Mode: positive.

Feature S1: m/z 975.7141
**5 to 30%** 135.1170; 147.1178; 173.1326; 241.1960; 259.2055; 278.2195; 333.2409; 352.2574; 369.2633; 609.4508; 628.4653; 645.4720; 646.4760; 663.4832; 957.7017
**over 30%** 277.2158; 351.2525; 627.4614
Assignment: Best ion formula, uncertain: C57H99O12+. Retention 9.4 min.
Peak assignments: 135.1170 = C10H15+; 147.1178 = C11H15+; 173.1326 = C13H17+; 241.1960 = C18H25+; 259.2055 = C18H27O+; 277.2158 = C18H29O2+; 351.2525 = C21H35O4+; 369.2633 = C21H37O5+; 609.4508 = C39H61O5+; 627.4614 = C39H63O6+; 645.4720 = C39H65O7+; 663.4832 = C39H67O8+; 957.7017 = C57H97O11+ loss of H2O

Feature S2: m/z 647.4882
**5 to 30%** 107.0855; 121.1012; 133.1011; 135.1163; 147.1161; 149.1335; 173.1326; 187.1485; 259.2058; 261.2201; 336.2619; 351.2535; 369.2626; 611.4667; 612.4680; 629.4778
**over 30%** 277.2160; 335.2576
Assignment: Best ion formula, uncertain: C39H67O7+. Retention 9.5 min.
Peak assignments: 107.0855 = C8H11+; 121.1012 = C9H13+; 133.1011 = C10H13+; 135.1163 = C10H15+; 147.1161 = C11H15+; 149.1335 = C11H17+; 173.1326 = C13H17+; 187.1485 = C14H19+; 259.2058 = C18H27O+; 277.2160 = C18H29O2+; 335.2576 = C21H35O3+; 351.2535 = C21H35O4+; 369.2626 = C21H37O5+; 611.4667 = C39H63O5+ loss of 2 H2O; 629.4778 = C39H65O6+ loss of H2O

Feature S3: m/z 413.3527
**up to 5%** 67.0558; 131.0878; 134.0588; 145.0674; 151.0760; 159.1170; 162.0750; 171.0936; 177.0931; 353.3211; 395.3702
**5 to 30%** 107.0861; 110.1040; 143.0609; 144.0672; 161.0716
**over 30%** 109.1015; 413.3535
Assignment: Best ion formula, uncertain: C27H45N2O+. Retention 9.8 min.
Peak assignments: 107.0861 = C8H11+; 109.1015 = C8H13+; 143.0609 = C9H7N2+; 159.1170 = C12H15+; 161.0716 = C9H9N2O+; 413.3535 = precursor
Chance of each structure: CC1=C2CC3C(CCC4CC(N)CCC43C)C2CCC12OC1CC(C)CNC1C2C as [M+H]+, p=0.09; CC12CCC(O)CC1=CCC1C2CCC2(C)C1CCC2C1(C)CCCC(C)(C)[N+]1=[N-] as [M+H]+, p=0.05; CC1CCC2(NC1)OC1CC3C4CC=C5CC(N)CCC5(C)C4CCC3(C)C1C2C as [M+H]+, p=0.04; Solanocapsine, CC1CNC2C(C)C3C(CC4C5CCC6CC(N)CCC6(C)C5CCC43C)OC2(O)C1 as [M+H-H2O]+, p=0.03; other, p=0.79

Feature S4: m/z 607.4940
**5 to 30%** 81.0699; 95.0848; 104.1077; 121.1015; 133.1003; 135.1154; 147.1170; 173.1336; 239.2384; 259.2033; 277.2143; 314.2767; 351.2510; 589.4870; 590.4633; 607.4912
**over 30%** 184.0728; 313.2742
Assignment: Low-mass fragments fit 173.1336 C13H17+, 147.1170 C11H15+, 121.1015 C9H13+, 104.1077 C5H14NO+, 81.0699 C6H9+. No confident formula. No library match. Retention 10.2 min.

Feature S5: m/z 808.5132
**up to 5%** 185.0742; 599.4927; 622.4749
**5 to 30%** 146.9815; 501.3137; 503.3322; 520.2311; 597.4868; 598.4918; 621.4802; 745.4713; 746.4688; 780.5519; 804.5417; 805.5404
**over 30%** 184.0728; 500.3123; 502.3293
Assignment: A weak lead: PC 36:7;O2, C44H74NO10P, [M+H]+. Retention 10.5 min.
Peak assignments: 184.0728 = C5H15NO4P+; 502.3293 = C26H49NO6P+; 520.2311 = C23H39NO10P+

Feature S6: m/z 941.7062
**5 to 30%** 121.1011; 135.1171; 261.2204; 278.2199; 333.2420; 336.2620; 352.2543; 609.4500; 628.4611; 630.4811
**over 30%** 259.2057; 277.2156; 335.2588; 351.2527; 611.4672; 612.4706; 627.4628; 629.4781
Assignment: Low-mass fragments fit 135.1171 C10H15+, 121.1011 C9H13+. No confident formula. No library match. Retention 10.7 min.

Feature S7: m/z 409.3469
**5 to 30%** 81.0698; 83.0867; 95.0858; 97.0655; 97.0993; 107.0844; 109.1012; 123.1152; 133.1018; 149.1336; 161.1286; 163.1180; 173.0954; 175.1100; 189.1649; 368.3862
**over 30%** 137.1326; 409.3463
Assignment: Best ion formula, uncertain: C29H45O+. Retention 10.9 min.
Peak assignments: 81.0698 = C6H9+; 95.0858 = C7H11+; 97.0655 = C6H9O+; 109.1012 = C8H13+; 133.1018 = C10H13+; 137.1326 = C10H17+; 149.1336 = C11H17+; 189.1649 = C14H21+; 409.3463 = precursor
Chance of each structure for C29H44O [M+H]+: C=C(C)C(C=CC(C)C1CCC2C3CCC4=CC(=O)CCC4(C)C3CCC12C)CC, p=0.13; CC(=CO)C(C)(C)C#CC(C)C1CCC2C3=CCC4CCCCC4(C)C3CCC21C, p=0.06; CC(C)=CCC(C)=CCCC(C)=CCCC(C)=CCCC(C)=CCCc1ccoc1, p=0.03; other, p=0.78

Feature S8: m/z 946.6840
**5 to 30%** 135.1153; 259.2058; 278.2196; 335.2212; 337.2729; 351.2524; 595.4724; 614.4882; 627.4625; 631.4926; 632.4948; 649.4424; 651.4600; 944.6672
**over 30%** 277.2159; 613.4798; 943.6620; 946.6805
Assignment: No confident formula. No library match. Retention 11.0 min.

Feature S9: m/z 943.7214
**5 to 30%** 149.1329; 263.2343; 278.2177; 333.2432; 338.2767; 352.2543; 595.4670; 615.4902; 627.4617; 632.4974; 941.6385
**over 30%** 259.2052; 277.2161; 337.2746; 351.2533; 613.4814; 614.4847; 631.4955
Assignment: Low-mass fragments fit 149.1329 C11H17+. No confident formula. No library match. Retention 11.1 min.

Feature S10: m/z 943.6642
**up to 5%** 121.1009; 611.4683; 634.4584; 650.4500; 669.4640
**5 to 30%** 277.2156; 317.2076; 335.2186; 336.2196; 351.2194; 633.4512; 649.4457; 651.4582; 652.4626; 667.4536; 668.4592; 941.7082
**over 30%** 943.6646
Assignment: Low-mass fragments fit 121.1009 C9H13+. No confident formula. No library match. Retention 11.4 min.

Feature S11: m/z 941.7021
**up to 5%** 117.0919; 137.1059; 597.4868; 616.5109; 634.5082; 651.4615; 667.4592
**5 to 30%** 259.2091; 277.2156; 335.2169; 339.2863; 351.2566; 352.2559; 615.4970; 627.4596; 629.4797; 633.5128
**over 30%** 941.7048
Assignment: Low-mass fragments fit 117.0919 C6H13O2+. No confident formula. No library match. Retention 11.4 min.

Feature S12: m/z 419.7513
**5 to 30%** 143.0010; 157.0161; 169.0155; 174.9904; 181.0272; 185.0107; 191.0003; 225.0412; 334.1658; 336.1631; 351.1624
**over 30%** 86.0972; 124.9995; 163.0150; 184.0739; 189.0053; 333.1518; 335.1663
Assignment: Low-mass fragments fit 86.0972 C5H12N+. No confident formula. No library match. Retention 13.2 min.

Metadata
Source given for the study: food metagenome
Mass spectrometer: maXis
Run details: material: food; method: C18 reverse phase, positive ESI, maXis Impact HD; extract: ethanol-water
Data set: GFOP - Food - Plate1-26;28
MassIVE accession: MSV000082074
